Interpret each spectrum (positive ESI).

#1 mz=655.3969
top (above 50% of base peak):
321.182 [C20H26NaO2+]; 339.193 [C20H28NaO3+]
mid (5-20%):
322.186; 340.197
Best ion formula, uncertain: C40H56NaO6+. (p = 0.75). RT = 5.9 min

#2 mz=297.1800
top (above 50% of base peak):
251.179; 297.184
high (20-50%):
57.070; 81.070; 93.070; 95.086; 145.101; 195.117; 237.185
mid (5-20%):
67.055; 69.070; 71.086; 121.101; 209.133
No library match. Formula: undetermined. Fragments with one fitting formula: 145.101 C11H13+, 121.101 C9H13+, 95.086 C7H11+, 93.070 C7H9+, 81.070 C6H9+, 71.086 C5H11+, 69.070 C5H9+, 67.055 C5H7+, 57.070 C4H9+. RT = 5.9 min

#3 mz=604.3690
top (above 50% of base peak):
125.096 [C8H13O+]; 227.128 [C12H19O4+]
high (20-50%):
67.055 [C5H7+]; 97.101 [C7H13+]; 109.101 [C8H13+]; 189.112 [C9H17O4+]; 399.237 [C21H35O7+]
mid (5-20%):
55.055 [C4H7+]; 83.085 [C6H11+]; 107.086 [C8H11+]; 153.090 [C9H13O2+]; 171.102 [C9H15O3+]; 397.221 [C21H33O7+]; 415.232 [C21H35O8+]
Best ion formula, uncertain: C30H54NO11+. RT = 6.0 min

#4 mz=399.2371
top (above 50% of base peak):
67.055 [C5H7+]; 97.101 [C7H13+]; 109.101 [C8H13+]; 125.096 [C8H13O+]; 189.112 [C9H17O4+]
high (20-50%):
55.055 [C4H7+]; 69.070 [C5H9+]; 81.070 [C6H9+]; 83.086 [C6H11+]; 95.085 [C7H11+]; 173.117 [C9H17O3+]; 227.129 [C12H19O4+]; 357.203; 399.240 [precursor]
Ion C21H35O7+, likely [M+H]+ of C21H34O7; structure open. (p = 0.71). RT = 6.0 min

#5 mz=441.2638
top (above 50% of base peak):
139.039 [C7H7O3+]
high (20-50%):
111.044 [C6H7O2+]; 123.117 [C9H15+]; 173.133 [C13H17+]; 303.231 [C20H31O2+]
mid (5-20%):
81.070 [C6H9+]; 109.101 [C8H13+]; 121.101 [C9H13+]; 133.101 [C10H13+]; 135.117 [C10H15+]; 149.133 [C11H17+]; 255.211 [C19H27+]; 257.226 [C19H29+]; 390.167
Ion C27H37O5+, likely [M+H]+ of C27H36O5; structure open. (p = 0.87). RT = 6.0 min

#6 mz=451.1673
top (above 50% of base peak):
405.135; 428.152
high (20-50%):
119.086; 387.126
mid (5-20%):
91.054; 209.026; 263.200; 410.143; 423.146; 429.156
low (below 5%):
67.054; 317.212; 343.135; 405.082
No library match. Formula: undetermined. Fragments with one fitting formula: 119.086 C9H11+, 91.054 C7H7+. RT = 6.1 min

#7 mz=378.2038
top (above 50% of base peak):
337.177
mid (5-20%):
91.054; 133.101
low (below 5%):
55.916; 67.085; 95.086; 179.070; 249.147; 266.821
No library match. Formula: undetermined. Fragments with one fitting formula: 133.101 C10H13+, 91.054 C7H7+. Often a marker: 91.054 (benzyl or tropylium); isomers are possible. RT = 6.1 min

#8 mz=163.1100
top (above 50% of base peak):
163.112 [precursor]
high (20-50%):
93.070 [C7H9+ (loss of C4H6O)]; 100.024; 107.049 [C7H7O+ (loss of C4H8)]; 107.085 [C8H11+ (loss of C3H4O)]; 113.964; 131.974
mid (5-20%):
72.938; 79.055 [C6H7+ (loss of C5H8O)]; 119.086 [C9H11+ (loss of C2H4O)]; 121.065 [C8H9O+ (loss of C3H6)]; 121.101 [C9H13+ (loss of C2H2O)]; 135.117 [C10H15+ (loss of CO)]; 145.102 [C11H13+ (loss of H2O)]
Best ion formula, uncertain: C11H15O+. (p = 0.83). RT = 6.2 min

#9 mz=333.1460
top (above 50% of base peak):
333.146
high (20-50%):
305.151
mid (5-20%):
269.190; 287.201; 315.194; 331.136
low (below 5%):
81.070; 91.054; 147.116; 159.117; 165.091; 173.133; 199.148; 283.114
Composition C20H22NaO3+; not identified further. This ion alone may not settle the call. RT = 6.4 min

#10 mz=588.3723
top (above 50% of base peak):
109.101 [C8H13+]; 189.112 [C9H17O4+]; 227.127 [C12H19O4+]; 399.238 [C21H35O7+]
high (20-50%):
67.055 [C5H7+]; 97.101 [C7H13+]; 125.096 [C8H13O+]; 173.117 [C9H17O3+]; 383.242 [C21H35O6+]
mid (5-20%):
83.086 [C6H11+]; 95.085 [C7H11+]; 119.085 [C9H11+]; 381.229; 553.337 [C30H49O9+ (loss of H2O + NH3)]
Best ion formula, uncertain: C30H54NO10+. RT = 6.4 min

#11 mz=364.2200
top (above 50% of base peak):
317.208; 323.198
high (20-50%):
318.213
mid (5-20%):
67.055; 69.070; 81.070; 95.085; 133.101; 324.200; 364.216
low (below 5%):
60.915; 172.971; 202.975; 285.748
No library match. Formula: undetermined. Fragments with one fitting formula: 133.101 C10H13+, 95.085 C7H11+, 81.070 C6H9+, 69.070 C5H9+, 67.055 C5H7+. RT = 6.4 min

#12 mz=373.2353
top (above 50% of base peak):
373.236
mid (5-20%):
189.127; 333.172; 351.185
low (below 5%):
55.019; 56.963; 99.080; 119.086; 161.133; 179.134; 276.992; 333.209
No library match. Formula: undetermined. Fragments with one fitting formula: 119.086 C9H11+, 99.080 C6H11O+. RT = 6.5 min

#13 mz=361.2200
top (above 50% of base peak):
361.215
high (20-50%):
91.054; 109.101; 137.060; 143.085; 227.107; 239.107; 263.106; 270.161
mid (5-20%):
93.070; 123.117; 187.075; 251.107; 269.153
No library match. Formula: undetermined. Fragments with one fitting formula: 143.085 C11H11+, 137.060 C8H9O2+, 123.117 C9H15+, 109.101 C8H13+, 93.070 C7H9+, 91.054 C7H7+. Often a marker: 91.054 (benzyl or tropylium); isomers are possible. RT = 6.5 min

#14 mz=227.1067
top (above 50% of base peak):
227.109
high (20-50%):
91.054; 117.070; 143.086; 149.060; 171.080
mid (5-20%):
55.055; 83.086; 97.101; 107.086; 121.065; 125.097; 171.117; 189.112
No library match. Tentative formulas, best first: C15H15O2+ 0.87. Assuming C15H15O2+: assigned ions: 171.117 C13H15+, 171.080 C12H11O+, 149.060 C9H9O2+, 143.086 C11H11+, 121.065 C8H9O+, 117.070 C9H9+, 107.086 C8H11+, 91.054 C7H7+, 55.055 C4H7+. Precursor loses C6H6 to 149.060. RT = 6.6 min

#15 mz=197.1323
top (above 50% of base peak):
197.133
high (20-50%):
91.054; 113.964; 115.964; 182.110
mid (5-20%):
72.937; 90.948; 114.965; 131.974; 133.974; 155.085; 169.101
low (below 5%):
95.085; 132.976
Best ion formula, uncertain: C15H17+. This scan alone may not settle the call. RT = 6.7 min

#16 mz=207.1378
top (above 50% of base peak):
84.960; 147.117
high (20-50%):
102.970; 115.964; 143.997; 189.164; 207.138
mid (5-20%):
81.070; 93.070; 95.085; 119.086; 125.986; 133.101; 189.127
Ion C13H19O2+, likely [M+H]+ of C13H18O2; structure open. RT = 6.7 min

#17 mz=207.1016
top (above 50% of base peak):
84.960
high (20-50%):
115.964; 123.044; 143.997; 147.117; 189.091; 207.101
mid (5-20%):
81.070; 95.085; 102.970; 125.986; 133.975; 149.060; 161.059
Composition C12H15O3+; not identified further. Much of the strong signal is not assigned to this ion. RT = 6.8 min

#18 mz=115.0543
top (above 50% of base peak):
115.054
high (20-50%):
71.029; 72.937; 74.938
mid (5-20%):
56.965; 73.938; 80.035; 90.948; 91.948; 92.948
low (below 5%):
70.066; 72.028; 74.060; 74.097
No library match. Formula: undetermined. RT = 7.0 min

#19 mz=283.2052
top (above 50% of base peak):
173.133 [C13H17+]; 283.205 [precursor]
high (20-50%):
95.086 [C7H11+]
mid (5-20%):
69.070 [C5H9+]; 81.070 [C6H9+]; 83.086 [C6H11+]; 109.101 [C8H13+]; 131.086 [C10H11+]; 159.116 [C12H15+]; 198.138; 215.143 [C15H19O+ (loss of C5H8)]; 223.114; 241.158 [C17H21O+ (loss of C3H6)]; 255.211 [C19H27+ (loss of CO)]
Ion C20H27O+, likely [M+H]+ of C20H26O; structure open. Likely class: Prenol lipids. (p = 0.82). RT = 7.1 min.
Chance of each structure for C20H26O [M+H]+: 3,4-didehydroretinal, CC(C=CC=C(C)C=CC1=C(C)C=CCC1(C)C)=CC=O 0.32; CC(C#CC1=C(C)CCCC1(C)C)=CC=CC(C)=CC=O 0.15; CC(C#CC1C(C)=CCCC1(C)C)=CC=CC(C)=CC=O 0.14; other 0.39

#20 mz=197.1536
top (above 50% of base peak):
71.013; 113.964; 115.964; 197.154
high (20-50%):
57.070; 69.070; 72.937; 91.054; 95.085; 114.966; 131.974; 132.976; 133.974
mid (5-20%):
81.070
Composition C12H21O2+; not identified further. This scan alone may not settle the call. RT = 7.1 min

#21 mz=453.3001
top (above 50% of base peak):
187.112 [C13H15O+]
high (20-50%):
283.205; 453.301 [precursor]
mid (5-20%):
67.055 [C5H7+]; 95.086 [C7H11+]; 109.101 [C8H13+]; 213.128 [C15H17O+]; 293.127; 318.212; 329.956; 407.297
low (below 5%):
83.086 [C6H11+]; 150.115
Best ion formula, uncertain: C29H41O4+. (p = 0.79). RT = 7.2 min

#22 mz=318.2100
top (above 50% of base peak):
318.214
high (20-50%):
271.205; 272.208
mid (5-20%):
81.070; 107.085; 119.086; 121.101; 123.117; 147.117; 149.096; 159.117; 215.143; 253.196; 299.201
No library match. Formula: undetermined. Fragments with one fitting formula: 123.117 C9H15+, 107.085 C8H11+, 81.070 C6H9+. RT = 7.3 min

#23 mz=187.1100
top (above 50% of base peak):
187.112 [precursor]
high (20-50%):
88.022; 117.070 [C9H9+ (loss of C4H6O)]; 145.101 [C11H13+ (loss of C2H2O)]
mid (5-20%):
131.086 [C10H11+ (loss of C3H4O)]; 145.065 [C10H9O+ (loss of C3H6)]; 159.117 [C12H15+ (loss of CO)]
low (below 5%):
83.086 [C6H11+]; 85.029; 95.086 [C7H11+ (loss of C6H4O)]; 116.107; 119.086 [C9H11+ (loss of C4H4O)]; 122.965; 172.123
Ion C13H15O+, likely [M+H]+ of C13H14O; structure open. (p = 0.81). RT = 7.4 min

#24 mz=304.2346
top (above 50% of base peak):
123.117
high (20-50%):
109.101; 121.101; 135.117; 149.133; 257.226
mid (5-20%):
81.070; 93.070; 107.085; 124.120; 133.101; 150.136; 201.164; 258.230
Best ion formula, uncertain: C20H31O2+. What was isolated is the M+1 isotope of that ion. (p = 0.79). RT = 7.5 min

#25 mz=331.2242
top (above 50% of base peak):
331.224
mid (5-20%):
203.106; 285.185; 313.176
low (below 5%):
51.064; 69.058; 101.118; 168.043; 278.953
Best ion formula, uncertain: C19H32NaO3+. This ion alone may not settle the call. RT = 7.6 min

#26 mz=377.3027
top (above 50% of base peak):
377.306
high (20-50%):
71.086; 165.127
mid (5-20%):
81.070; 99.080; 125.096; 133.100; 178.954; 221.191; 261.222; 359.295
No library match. Formula: undetermined. Fragments with one fitting formula: 165.127 C11H17O+, 125.096 C8H13O+, 99.080 C6H11O+, 81.070 C6H9+, 71.086 C5H11+. RT = 7.7 min

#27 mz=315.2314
top (above 50% of base peak):
159.117 [C12H15+]; 187.112 [C13H15O+]
high (20-50%):
131.085 [C10H11+]; 133.101 [C10H13+]; 173.132 [C13H17+]; 255.210 [C19H27+ (loss of C2H4O2)]; 315.232 [precursor]
mid (5-20%):
95.086 [C7H11+]; 109.101 [C8H13+]; 117.070 [C9H9+]; 147.080 [C10H11O+]; 185.132 [C14H17+]; 199.112 [C14H15O+]; 269.190 [C19H25O+ (loss of C2H6O)]
[M+H]+ of C21H30O2; a weak lead is Methyl dehydroabietate, COC(=O)C1(C)CCCC2(C)c3ccc(C(C)C)cc3CCC12 or something close to it. Likely class: Prenol lipids. (p = 0.50). RT = 8.1 min.
Chance of each structure for C21H30O2 [M+H]+: Methyl dehydroabietate, COC(=O)C1(C)CCCC2(C)c3ccc(C(C)C)cc3CCC12 0.41; Cc1cc2c(cc1C(C)C)CCC1C(C)(C(=O)O)CCCC21C 0.03; other 0.56

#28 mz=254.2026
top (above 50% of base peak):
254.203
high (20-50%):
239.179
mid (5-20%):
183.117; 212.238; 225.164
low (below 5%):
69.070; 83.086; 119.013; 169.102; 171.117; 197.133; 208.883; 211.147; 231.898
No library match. Formula: undetermined. RT = 9.0 min

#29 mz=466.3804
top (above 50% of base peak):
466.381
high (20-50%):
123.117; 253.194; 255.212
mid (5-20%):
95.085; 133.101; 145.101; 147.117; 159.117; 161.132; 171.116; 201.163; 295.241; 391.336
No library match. Tentative formulas, best first: C28H53NO2P+ 0.08. Fragments with one fitting formula: 171.116 C13H15+, 161.132 C12H17+, 159.117 C12H15+, 147.117 C11H15+, 145.101 C11H13+, 133.101 C10H13+, 123.117 C9H15+, 95.085 C7H11+. RT = 9.6 min

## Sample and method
Source given for the study: C57BL/6N
Mass spectrometer: Q Exactive
Preparation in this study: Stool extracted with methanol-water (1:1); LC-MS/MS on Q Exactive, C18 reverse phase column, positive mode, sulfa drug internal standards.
Sample: method: C18 reverse phase, positive mode, Q Exactive; time: surgery; extract: methanol-water (1:1); material: rodent bedding; latitude and longitude as deposited: 42.06 N, 87.67 W
Data set: ONR Primary - Stool
Keywords: sleep, GNPS, ONR, Stool, Metabolomics
